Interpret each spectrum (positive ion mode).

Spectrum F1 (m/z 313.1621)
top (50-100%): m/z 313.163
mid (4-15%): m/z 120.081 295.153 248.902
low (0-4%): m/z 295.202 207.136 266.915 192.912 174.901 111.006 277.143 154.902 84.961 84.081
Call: Neutral losses: H2O to 295.153, 2 H2O to 277.143. Fragments with one fitting formula: 120.081 C8H10N+, 84.081 C5H10N+. Possible markers: 120.081 (phenylalanine immonium). tR 4.2 min.

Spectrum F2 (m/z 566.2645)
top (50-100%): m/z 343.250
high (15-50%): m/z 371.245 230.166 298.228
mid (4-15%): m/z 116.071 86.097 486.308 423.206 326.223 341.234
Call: Neutral losses: SO3 to 486.308. Fragments with one fitting formula: 116.071 C5H10NO2+, 86.097 C5H12N+. tR 4.8 min.

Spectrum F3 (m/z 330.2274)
top (50-100%): m/z 330.228 [C17H32NO5+ (precursor)] 312.255
high (15-50%): m/z 294.244 276.196 [C17H26NO2+] 294.207 [C17H28NO3+] 130.123 [C7H16NO+] 312.218 [C17H30NO4+]
mid (4-15%): m/z 95.086 [C7H11+] 81.071 [C6H9+] 258.185 [C17H24NO+] 90.977 121.102 [C9H13+] 83.086 [C6H11+] 268.228 [C16H30NO2+]
Call: Ion formula probably C17H32NO5+. (p = 0.80). tR 4.8 min.

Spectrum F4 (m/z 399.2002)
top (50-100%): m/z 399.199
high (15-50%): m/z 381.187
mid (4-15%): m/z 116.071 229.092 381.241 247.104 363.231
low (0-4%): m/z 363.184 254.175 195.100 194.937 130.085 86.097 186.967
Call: Composition C18H32NaO8+; not identified further. Another ion of the same compound would help confirm this. tR 4.8 min.

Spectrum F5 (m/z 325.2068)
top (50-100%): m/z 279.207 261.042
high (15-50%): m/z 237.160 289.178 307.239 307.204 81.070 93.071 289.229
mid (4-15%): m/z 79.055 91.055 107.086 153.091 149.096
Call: Fragments with one fitting formula: 107.086 C8H11+, 93.071 C7H9+, 91.055 C7H7+, 81.070 C6H9+, 79.055 C6H7+. tR 4.9 min.

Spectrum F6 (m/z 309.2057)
top (50-100%): m/z 245.070
high (15-50%): m/z 263.081 291.193 81.071 [C6H9+] 273.184 227.059 95.086 [C7H11+] 99.081 [C6H11O+] 125.097 [C8H13O+] 119.086 [C9H11+] 133.102 [C10H13+] 91.055 [C7H7+] 147.044 [C9H7O2+] 149.096 [C10H13O+]
Call: Composition C18H29O4+; not identified further. (p = 0.99). tR 4.9 min.

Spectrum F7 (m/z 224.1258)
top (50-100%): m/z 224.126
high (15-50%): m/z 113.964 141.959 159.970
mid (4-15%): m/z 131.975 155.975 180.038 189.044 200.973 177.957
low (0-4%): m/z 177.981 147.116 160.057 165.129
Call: Reads as inorganic or metal-containing ion. (p = 0.80). tR 5.0 min.

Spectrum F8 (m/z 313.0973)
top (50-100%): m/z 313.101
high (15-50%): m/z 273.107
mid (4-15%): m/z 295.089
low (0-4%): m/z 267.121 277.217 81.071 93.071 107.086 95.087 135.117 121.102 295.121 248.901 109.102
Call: Fragments with one fitting formula: 121.102 C9H13+, 109.102 C8H13+, 107.086 C8H11+, 95.087 C7H11+, 93.071 C7H9+, 81.071 C6H9+. tR 5.0 min.

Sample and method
Organism: Mus musculus
Mass spectrometer: Q Exactive
Method: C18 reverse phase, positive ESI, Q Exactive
Extract: methanol-water (4:1)
Material: feces
Health: healthy
Dataset: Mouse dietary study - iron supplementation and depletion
Keywords: Dietary study, iron, metals
